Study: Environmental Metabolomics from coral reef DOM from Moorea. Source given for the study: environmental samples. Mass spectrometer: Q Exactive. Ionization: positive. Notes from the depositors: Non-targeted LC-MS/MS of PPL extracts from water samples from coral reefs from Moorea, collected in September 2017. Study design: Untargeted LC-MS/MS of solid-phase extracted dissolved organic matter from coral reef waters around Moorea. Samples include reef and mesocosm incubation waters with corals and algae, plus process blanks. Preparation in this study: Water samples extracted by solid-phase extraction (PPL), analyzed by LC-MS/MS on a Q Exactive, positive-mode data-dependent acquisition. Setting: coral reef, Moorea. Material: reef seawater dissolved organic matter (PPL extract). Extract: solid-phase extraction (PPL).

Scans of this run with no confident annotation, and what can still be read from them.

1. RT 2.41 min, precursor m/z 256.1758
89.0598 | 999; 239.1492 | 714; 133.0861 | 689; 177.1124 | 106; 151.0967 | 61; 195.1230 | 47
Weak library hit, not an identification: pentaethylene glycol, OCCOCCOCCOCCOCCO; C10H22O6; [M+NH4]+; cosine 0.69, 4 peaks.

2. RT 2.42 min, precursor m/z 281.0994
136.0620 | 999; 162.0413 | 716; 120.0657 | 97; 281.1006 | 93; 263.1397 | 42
Small ions: 162.0413 C6H4N5O+, 136.0620 C5H6N5+, 120.0657 C4H10NO3+. Commonly read as 136.0620 (protonated adenine), though other structures fit.

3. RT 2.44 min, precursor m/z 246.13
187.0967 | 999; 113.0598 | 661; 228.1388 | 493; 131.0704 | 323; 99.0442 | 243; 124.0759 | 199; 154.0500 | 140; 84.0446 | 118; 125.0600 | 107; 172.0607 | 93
Unknown.

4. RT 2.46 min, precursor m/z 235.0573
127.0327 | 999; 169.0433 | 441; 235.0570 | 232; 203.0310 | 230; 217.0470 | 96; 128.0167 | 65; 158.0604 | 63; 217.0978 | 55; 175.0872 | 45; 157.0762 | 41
No confident match or formula.

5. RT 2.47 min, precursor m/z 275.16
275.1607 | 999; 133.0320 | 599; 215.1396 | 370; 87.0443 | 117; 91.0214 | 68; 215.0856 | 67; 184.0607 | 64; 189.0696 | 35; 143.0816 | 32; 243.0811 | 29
Small ions: 143.0816 C6H11N2O2+, 87.0443 C4H7O2+.

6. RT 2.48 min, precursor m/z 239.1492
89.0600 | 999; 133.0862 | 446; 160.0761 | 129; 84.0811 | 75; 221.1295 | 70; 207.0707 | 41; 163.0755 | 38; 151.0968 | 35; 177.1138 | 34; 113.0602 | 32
Small ions: 133.0862 C6H13O3+, 89.0600 C4H9O2+, 84.0811 C5H10N+. Commonly read as 133.0862 (polyethylene glycol unit), 89.0600 (polyethylene glycol unit), though other structures fit. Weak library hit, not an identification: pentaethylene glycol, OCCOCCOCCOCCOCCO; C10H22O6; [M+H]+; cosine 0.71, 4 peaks.

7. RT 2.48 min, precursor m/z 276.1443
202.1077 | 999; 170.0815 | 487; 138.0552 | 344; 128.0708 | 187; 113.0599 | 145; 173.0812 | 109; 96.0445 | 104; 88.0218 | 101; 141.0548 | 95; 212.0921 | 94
Small ions: 170.0815 C8H12NO3+, 141.0548 C7H9O3+, 128.0708 C6H10NO2+, 113.0599 C6H9O2+, 96.0445 C5H6NO+.

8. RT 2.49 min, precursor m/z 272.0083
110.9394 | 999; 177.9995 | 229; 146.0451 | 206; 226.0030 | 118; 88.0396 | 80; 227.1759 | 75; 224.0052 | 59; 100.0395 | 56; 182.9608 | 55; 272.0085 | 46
Small ions: 146.0451 C5H8NO4+, 100.0395 C4H6NO2+, 88.0396 C3H6NO2+.

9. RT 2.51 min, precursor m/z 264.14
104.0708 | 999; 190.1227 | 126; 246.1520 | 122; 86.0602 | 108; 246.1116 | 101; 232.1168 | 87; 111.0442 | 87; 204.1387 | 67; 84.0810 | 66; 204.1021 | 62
Small ions: 86.0602 C4H8NO+, 84.0810 C5H10N+.

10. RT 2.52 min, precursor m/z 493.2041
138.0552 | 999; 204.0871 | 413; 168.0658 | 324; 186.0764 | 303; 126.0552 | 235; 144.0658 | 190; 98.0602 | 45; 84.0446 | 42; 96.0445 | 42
Small ions: 168.0658 C8H10NO3+, 144.0658 C6H10NO3+, 138.0552 C7H8NO2+, 126.0552 C6H8NO2+.

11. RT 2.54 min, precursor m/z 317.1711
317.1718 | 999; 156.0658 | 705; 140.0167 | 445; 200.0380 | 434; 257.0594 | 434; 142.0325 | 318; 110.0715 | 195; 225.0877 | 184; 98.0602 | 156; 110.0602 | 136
Small ions: 156.0658 C7H10NO3+, 110.0715 C5H8N3+, 110.0602 C6H8NO+, 98.0602 C5H8NO+. Commonly read as 110.0715 (histidine immonium), though other structures fit.

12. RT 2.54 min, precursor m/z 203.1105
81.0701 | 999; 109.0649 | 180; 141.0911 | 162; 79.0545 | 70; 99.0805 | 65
Small ions: 141.0911 C8H13O2+, 99.0805 C6H11O+, 81.0701 C6H9+.

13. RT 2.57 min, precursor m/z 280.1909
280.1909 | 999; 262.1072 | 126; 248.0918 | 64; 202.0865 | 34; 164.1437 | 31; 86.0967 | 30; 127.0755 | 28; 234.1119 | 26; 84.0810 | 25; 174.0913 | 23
Reads as calcium adduct ion (CaC10H30N3O3+). (p = 0.55)

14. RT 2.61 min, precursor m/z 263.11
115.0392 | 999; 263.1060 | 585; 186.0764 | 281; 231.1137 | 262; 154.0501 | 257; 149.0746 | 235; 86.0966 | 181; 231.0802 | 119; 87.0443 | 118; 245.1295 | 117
Small ions: 154.0501 C7H8NO3+, 87.0443 C4H7O2+, 86.0966 C5H12N+. Commonly read as 86.0966 (leucine or isoleucine immonium), though other structures fit.

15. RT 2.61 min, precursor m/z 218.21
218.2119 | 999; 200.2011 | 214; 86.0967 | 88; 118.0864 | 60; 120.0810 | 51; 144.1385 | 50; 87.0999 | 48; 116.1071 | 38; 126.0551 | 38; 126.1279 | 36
Small ions: 144.1385 C8H18NO+, 118.0864 C5H12NO2+, 116.1071 C6H14NO+, 86.0967 C5H12N+. Commonly read as 86.0967 (leucine or isoleucine immonium), though other structures fit.

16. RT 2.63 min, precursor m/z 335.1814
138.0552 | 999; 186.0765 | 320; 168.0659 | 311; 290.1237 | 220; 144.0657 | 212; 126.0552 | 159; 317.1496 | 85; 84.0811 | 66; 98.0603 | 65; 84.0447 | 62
Small ions: 144.0657 C6H10NO3+, 126.0552 C6H8NO2+, 98.0603 C5H8NO+, 84.0811 C5H10N+, 84.0447 C4H6NO+.

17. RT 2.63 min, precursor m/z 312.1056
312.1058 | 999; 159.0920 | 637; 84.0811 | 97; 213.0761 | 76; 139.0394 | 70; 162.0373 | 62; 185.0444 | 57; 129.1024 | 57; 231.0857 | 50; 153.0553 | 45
Small ions: 159.0920 C10H11N2+, 153.0553 C8H9O3+, 139.0394 C7H7O3+, 129.1024 C6H13N2O+, 84.0811 C5H10N+. Commonly read as 159.0920 (tryptophan immonium), 84.0811 (lysine or pipecolate immonium), though other structures fit.

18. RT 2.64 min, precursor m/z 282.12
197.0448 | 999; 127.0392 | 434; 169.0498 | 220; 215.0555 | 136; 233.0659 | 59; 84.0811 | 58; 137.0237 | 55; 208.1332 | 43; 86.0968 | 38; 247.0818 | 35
Small ions: 84.0811 C5H10N+.

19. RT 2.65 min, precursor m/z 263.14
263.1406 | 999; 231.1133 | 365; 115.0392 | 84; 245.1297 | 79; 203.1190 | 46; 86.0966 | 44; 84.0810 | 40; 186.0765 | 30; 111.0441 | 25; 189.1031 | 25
Small ions: 115.0392 C5H7O3+, 111.0441 C6H7O2+, 86.0966 C5H12N+, 84.0810 C5H10N+.

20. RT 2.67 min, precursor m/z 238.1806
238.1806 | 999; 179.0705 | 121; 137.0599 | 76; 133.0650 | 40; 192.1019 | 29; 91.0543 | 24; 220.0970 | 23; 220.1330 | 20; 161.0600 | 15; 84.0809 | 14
Small ions: 91.0543 C7H7+, 84.0809 C5H10N+. Commonly read as 91.0543 (benzyl or tropylium), though other structures fit.

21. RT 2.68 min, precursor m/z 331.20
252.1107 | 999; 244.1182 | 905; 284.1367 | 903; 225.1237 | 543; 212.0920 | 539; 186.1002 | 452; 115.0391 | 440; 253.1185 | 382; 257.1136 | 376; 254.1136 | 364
Small ions: 115.0391 C5H7O3+.

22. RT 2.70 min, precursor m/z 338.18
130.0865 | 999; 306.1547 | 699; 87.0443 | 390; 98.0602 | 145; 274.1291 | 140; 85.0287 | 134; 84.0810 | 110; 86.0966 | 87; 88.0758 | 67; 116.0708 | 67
Small ions: 130.0865 C6H12NO2+, 116.0708 C5H10NO2+, 98.0602 C5H8NO+, 88.0758 C4H10NO+, 87.0443 C4H7O2+, 86.0966 C5H12N+, 85.0287 C4H5O2+, 84.0810 C5H10N+.

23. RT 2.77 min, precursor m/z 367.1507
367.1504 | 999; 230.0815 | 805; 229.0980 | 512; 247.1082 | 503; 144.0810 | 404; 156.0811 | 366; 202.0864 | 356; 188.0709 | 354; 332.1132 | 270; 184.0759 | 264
Small ions: 156.0811 C11H10N+, 144.0810 C10H10N+.

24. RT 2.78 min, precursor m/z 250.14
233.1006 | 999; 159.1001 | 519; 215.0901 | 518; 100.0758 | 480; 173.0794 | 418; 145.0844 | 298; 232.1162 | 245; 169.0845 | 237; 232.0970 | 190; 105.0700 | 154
Small ions: 100.0758 C5H10NO+.

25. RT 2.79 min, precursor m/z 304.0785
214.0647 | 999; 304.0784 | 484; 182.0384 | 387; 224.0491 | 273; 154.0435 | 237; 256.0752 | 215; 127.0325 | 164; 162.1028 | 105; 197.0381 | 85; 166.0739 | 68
Not annotated.

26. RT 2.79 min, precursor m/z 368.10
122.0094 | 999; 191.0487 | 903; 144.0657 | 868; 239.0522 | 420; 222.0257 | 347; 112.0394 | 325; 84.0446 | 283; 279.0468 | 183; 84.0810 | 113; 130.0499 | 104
Small ions: 144.0657 C6H10NO3+, 130.0499 C5H8NO3+, 112.0394 C5H6NO2+, 84.0810 C5H10N+, 84.0446 C4H6NO+. Commonly read as 84.0446 (glutamate or glutamine fragment), though other structures fit.

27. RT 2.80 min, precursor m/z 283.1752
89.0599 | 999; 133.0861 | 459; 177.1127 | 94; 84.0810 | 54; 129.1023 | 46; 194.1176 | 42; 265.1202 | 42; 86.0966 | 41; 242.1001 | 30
Small ions: 133.0861 C6H13O3+, 89.0599 C4H9O2+, 84.0810 C5H10N+. Commonly read as 133.0861 (polyethylene glycol unit), 89.0599 (polyethylene glycol unit), though other structures fit. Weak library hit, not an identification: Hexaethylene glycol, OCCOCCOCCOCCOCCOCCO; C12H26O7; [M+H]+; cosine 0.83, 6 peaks.

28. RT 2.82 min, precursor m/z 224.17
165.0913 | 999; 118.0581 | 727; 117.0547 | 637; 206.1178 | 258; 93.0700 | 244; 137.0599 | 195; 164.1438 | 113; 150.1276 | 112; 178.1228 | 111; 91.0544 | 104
Not annotated.

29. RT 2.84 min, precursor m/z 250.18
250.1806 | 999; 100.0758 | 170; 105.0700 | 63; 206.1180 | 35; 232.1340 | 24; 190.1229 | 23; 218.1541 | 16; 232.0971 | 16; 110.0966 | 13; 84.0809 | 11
Small ions: 110.0966 C7H12N+, 105.0700 C8H9+, 100.0758 C5H10NO+, 84.0809 C5H10N+.

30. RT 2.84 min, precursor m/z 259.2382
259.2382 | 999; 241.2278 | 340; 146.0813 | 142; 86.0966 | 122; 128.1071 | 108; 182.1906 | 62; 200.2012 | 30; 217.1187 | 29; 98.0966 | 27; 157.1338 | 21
Small ions: 157.1338 C8H17N2O+, 128.1071 C7H14NO+, 98.0966 C6H12N+, 86.0966 C5H12N+. Commonly read as 86.0966 (leucine or isoleucine immonium), though other structures fit.
